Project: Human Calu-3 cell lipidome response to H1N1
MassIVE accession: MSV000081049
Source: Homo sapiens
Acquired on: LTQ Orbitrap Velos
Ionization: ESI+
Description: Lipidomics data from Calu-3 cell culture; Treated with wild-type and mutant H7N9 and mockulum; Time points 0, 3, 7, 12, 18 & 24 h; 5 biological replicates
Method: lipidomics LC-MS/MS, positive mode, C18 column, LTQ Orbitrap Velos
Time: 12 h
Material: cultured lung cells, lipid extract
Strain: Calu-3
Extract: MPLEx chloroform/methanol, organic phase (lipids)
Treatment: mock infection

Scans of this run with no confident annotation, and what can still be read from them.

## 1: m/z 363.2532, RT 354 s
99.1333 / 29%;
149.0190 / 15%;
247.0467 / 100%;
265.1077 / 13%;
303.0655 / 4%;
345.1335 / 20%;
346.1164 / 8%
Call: Ion formula C22H35O4+; adduct and structure open. This scan alone may not settle the call. Some main peaks are unassigned, so the spectrum may be mixed.

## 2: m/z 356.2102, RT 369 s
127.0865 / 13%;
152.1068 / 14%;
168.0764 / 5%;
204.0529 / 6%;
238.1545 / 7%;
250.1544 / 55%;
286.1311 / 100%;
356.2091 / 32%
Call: By mass alone: 152.1068 C9H14NO+, 127.0865 C6H11N2O+.

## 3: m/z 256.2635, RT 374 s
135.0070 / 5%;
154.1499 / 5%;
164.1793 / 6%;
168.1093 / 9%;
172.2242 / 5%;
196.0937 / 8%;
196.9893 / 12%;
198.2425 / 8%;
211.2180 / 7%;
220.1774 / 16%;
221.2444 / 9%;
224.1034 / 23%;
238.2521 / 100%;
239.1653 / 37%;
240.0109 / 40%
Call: Ion formula probably C16H34NO+.

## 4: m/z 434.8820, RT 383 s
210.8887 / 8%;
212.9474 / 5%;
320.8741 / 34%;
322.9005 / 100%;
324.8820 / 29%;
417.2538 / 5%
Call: Reads as inorganic or metal-containing ion. Confidence 0.80.

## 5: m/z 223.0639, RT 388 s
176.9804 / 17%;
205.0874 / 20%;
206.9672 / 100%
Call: Reads as siloxane background ion. This scan alone may not settle the call. Confidence 0.93.

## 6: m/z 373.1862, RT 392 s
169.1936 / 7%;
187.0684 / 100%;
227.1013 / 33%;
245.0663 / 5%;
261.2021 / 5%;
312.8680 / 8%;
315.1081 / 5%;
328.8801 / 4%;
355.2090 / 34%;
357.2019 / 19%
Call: Ion formula C18H29O8+; adduct and structure open. This scan alone may not settle the call. Some main peaks are unassigned, so the spectrum may be mixed.

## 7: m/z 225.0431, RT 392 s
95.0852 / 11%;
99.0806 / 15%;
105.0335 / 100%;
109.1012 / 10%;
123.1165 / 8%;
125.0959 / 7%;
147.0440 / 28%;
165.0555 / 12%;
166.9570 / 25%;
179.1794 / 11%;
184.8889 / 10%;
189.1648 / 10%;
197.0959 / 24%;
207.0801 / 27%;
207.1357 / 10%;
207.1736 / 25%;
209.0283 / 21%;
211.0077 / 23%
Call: By mass alone: 99.0806 C6H11O+.

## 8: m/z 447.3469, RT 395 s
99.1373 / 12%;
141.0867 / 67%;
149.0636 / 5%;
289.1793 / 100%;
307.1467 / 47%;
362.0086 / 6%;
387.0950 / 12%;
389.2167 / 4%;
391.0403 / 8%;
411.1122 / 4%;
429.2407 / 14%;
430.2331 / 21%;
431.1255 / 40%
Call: Ion formula C28H47O4+; adduct and structure open. Some main peaks are unassigned, so the spectrum may be mixed.

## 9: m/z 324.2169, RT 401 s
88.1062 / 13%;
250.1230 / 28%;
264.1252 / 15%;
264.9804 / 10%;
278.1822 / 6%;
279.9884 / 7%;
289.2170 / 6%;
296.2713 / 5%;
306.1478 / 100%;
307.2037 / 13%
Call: Ion formula probably C18H30NO4+. Some main peaks are unassigned, so the spectrum may be mixed.

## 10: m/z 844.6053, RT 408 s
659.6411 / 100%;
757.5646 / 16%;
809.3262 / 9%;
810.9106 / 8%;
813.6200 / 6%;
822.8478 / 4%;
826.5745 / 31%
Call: Ion formula probably C46H87NO10P+. This scan alone may not settle the call.

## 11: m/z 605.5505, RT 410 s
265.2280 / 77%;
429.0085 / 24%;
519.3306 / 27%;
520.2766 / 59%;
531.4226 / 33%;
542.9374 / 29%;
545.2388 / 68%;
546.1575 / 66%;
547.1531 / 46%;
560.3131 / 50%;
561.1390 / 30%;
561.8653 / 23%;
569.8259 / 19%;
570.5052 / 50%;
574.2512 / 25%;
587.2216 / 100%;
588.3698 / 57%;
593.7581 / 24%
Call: Ion formula C39H73O4+; adduct and structure open. This scan alone may not settle the call.

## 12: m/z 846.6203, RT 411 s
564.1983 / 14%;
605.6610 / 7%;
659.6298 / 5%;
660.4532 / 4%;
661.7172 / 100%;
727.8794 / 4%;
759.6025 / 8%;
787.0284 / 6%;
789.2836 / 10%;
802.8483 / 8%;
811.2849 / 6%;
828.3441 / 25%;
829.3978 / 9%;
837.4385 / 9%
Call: Ion formula probably C46H89NO10P+. This scan alone may not settle the call. Some main peaks are unassigned, so the spectrum may be mixed.

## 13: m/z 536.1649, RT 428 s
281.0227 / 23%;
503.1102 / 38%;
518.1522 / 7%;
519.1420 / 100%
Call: Reads as siloxane background ion. This scan alone may not settle the call. Confidence 0.93.

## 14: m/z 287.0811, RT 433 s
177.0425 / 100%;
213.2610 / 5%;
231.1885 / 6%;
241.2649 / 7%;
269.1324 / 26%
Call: Ion formula probably C9H21O6P2+. This scan alone may not settle the call.

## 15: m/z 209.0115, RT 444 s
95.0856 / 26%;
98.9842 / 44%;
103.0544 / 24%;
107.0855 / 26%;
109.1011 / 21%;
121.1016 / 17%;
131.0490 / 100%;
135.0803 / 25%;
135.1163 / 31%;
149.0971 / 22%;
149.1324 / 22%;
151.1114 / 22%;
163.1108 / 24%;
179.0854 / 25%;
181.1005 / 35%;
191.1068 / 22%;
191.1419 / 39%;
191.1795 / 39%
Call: Unassigned.

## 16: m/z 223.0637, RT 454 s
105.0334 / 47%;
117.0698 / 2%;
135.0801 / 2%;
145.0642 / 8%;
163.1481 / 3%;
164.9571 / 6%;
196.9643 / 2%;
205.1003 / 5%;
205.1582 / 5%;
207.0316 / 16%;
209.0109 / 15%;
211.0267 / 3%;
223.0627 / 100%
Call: Reads as siloxane background ion. This scan alone may not settle the call. Confidence 0.93.

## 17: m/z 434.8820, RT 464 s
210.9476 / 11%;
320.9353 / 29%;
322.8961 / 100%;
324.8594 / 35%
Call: Reads as inorganic or metal-containing ion. Confidence 0.80.

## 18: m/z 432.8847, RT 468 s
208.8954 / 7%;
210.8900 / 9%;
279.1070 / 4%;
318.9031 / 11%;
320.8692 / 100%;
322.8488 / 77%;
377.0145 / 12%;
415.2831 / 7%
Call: Reads as inorganic or metal-containing ion. This scan alone may not settle the call. Confidence 0.78.

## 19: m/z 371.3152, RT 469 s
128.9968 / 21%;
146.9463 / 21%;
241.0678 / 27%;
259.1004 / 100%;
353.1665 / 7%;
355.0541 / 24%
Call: Ion formula C22H43O4+; adduct and structure open. This scan alone may not settle the call. Some main peaks are unassigned, so the spectrum may be mixed.

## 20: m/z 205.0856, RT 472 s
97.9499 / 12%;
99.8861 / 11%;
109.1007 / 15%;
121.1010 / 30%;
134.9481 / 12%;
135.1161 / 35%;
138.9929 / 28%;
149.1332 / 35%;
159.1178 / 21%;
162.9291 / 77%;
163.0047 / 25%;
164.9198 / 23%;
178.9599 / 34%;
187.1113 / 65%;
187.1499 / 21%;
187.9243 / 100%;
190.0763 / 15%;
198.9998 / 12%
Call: No confident match or formula.

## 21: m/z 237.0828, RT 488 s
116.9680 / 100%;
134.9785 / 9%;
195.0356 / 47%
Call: Probably not a sample metabolite as such: calcium adduct ion, CaC8H21O3S+. Confidence 0.93.

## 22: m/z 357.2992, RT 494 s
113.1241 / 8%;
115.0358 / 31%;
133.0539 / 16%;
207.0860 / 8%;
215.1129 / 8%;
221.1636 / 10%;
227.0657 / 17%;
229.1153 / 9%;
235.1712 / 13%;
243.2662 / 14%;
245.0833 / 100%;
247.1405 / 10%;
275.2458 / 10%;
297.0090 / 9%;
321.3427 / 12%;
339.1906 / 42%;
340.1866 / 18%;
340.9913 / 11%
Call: Ion formula probably C21H41O4+. This scan alone may not settle the call. Some main peaks are unassigned, so the spectrum may be mixed.

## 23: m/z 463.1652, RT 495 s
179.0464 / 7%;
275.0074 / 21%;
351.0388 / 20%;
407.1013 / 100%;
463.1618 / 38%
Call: Precursor loses C4H8 to 407.1013. Ranked ion formulas (unconfirmed): C20H33O8P2+ (score 0.29, explains 100%).

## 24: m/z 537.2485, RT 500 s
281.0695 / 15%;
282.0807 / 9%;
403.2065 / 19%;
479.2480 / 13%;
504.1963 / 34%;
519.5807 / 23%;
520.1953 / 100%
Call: Reads as siloxane background ion. This scan alone may not settle the call. Confidence 0.93.

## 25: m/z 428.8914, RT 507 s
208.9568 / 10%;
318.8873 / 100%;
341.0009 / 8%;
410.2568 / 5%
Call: Ion formula probably C9H16Cl6O4P+. This scan alone may not settle the call.
